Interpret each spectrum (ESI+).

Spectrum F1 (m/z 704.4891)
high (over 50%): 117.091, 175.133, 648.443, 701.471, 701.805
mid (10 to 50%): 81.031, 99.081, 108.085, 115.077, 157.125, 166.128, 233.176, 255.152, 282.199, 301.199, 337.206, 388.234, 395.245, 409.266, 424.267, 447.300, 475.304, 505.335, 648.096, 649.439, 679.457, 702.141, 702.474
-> Fragments with one fitting formula: 117.091 C6H13O2+, 99.081 C6H11O+. Eluted at 558 s.

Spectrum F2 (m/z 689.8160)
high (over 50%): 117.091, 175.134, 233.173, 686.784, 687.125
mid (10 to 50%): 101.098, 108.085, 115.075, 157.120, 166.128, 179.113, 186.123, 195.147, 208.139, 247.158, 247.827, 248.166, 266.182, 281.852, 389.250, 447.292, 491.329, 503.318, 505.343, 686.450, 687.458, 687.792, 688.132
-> Fragments with one fitting formula: 117.091 C6H13O2+, 115.075 C6H11O2+. Eluted at 559 s.

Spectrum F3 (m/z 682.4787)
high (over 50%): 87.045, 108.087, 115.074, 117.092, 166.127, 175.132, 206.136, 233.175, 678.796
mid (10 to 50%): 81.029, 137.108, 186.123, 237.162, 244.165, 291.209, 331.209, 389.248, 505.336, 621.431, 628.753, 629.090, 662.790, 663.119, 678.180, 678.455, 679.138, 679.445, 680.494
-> Fragments with one fitting formula: 137.108 C8H13N2+, 117.092 C6H13O2+. Eluted at 559 s.

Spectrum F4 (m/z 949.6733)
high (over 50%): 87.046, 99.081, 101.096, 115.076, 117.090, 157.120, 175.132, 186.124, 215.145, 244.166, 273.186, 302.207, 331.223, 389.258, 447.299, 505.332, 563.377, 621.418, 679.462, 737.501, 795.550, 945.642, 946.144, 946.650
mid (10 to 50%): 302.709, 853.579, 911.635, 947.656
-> Fragments with one fitting formula: 115.076 C6H11O2+, 99.081 C6H11O+. Eluted at 559 s.

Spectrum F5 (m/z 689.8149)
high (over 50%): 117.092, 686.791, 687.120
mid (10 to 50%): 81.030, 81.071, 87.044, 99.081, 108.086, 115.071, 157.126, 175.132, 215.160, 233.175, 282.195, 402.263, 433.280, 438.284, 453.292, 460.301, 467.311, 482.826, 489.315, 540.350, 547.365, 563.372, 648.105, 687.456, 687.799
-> Fragments with one fitting formula: 99.081 C6H11O+, 87.044 C4H7O2+. Eluted at 560 s.

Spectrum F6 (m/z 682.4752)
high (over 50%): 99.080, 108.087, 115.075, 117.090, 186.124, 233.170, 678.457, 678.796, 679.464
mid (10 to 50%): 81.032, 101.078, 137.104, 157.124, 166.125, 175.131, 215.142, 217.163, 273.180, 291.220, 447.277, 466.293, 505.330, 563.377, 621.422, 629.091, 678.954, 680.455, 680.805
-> Fragments with one fitting formula: 115.075 C6H11O2+, 99.080 C6H11O+. Eluted at 560 s.

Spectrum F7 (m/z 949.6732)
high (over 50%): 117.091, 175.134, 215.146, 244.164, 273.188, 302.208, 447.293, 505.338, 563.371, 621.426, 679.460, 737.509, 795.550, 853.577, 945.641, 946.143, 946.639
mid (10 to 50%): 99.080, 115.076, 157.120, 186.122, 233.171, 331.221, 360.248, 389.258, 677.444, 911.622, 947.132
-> Fragments with one fitting formula: 117.091 C6H13O2+. Eluted at 561 s.

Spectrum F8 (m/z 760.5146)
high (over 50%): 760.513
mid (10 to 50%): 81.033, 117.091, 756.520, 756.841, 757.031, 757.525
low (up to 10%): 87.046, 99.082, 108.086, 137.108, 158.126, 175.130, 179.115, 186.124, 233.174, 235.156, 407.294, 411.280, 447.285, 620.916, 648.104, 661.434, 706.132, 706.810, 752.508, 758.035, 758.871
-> Fragments with one fitting formula: 137.108 C8H13N2+, 117.091 C6H13O2+. Eluted at 562 s.

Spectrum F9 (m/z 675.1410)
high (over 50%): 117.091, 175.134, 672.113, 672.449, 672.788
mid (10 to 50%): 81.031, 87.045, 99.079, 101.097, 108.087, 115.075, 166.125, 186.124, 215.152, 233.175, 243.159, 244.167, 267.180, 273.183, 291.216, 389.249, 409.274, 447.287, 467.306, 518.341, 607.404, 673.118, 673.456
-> Fragments with one fitting formula: 117.091 C6H13O2+, 115.075 C6H11O2+. Eluted at 562 s.

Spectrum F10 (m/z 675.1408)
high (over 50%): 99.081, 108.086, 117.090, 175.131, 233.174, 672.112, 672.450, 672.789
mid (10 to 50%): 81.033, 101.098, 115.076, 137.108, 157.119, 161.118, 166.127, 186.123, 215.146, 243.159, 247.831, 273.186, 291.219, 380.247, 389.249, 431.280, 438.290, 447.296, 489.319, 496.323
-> Fragments with one fitting formula: 99.081 C6H11O+. Eluted at 563 s.

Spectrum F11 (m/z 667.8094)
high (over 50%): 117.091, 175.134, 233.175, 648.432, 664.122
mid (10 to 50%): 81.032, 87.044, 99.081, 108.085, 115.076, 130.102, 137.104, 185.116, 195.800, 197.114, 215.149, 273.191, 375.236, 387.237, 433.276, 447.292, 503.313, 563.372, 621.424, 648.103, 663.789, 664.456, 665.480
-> Fragments with one fitting formula: 117.091 C6H13O2+, 115.076 C6H11O2+, 99.081 C6H11O+, 87.044 C4H7O2+. Eluted at 563 s.

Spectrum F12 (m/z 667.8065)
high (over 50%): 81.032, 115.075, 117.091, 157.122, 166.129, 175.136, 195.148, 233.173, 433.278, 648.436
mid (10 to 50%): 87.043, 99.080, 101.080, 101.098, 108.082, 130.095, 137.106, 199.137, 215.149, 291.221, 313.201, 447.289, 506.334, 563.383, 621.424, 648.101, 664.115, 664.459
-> Fragments with one fitting formula: 117.091 C6H13O2+, 115.075 C6H11O2+. Eluted at 564 s.

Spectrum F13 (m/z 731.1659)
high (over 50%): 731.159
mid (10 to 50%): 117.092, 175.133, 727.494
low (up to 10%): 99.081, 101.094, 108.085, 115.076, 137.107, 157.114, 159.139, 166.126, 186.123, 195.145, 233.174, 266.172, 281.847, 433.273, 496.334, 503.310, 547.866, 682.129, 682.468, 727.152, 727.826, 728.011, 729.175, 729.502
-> Fragments with one fitting formula: 137.107 C8H13N2+, 117.092 C6H13O2+, 115.076 C6H11O2+, 99.081 C6H11O+. Eluted at 566 s.

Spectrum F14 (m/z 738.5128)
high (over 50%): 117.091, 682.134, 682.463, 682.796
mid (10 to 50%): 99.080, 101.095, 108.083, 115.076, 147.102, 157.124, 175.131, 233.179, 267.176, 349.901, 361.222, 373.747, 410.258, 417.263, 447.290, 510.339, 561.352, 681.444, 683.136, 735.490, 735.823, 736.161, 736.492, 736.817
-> Fragments with one fitting formula: 117.091 C6H13O2+, 115.076 C6H11O2+, 99.080 C6H11O+. Eluted at 567 s.

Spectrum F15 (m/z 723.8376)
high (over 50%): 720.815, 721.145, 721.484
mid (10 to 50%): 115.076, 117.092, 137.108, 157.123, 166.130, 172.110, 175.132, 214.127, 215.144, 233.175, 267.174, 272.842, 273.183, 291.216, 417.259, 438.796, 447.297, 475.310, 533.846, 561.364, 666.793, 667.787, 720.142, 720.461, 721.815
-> Fragments with one fitting formula: 157.123 C9H17O2+, 137.108 C8H13N2+, 115.076 C6H11O2+. Eluted at 567 s.

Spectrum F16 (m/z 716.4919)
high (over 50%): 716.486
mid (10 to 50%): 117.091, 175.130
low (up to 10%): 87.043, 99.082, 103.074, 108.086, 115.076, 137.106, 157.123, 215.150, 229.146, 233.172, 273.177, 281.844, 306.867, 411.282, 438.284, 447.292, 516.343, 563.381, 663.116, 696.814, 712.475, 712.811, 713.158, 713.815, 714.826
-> Fragments with one fitting formula: 117.091 C6H13O2+, 115.076 C6H11O2+. Eluted at 568 s.

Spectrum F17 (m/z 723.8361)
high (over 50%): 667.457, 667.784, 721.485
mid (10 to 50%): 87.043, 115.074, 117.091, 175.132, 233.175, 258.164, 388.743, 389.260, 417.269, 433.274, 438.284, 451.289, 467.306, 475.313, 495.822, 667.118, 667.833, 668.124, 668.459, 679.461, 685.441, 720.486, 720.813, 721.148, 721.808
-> Fragments with one fitting formula: 117.091 C6H13O2+, 87.043 C4H7O2+. Eluted at 569 s.

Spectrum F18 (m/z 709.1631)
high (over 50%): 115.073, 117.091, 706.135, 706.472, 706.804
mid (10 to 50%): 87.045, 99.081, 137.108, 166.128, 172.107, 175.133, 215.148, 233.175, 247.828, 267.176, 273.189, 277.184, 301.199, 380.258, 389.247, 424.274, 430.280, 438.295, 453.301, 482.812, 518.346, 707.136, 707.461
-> Fragments with one fitting formula: 137.108 C8H13N2+, 117.091 C6H13O2+, 99.081 C6H11O+. Eluted at 569 s.

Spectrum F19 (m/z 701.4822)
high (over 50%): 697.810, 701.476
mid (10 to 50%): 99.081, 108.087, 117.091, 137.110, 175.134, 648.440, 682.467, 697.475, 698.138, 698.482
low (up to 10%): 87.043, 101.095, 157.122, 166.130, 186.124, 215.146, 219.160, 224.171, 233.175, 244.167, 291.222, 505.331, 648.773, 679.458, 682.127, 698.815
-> Fragments with one fitting formula: 117.091 C6H13O2+, 99.081 C6H11O+, 87.043 C4H7O2+. Eluted at 571 s.
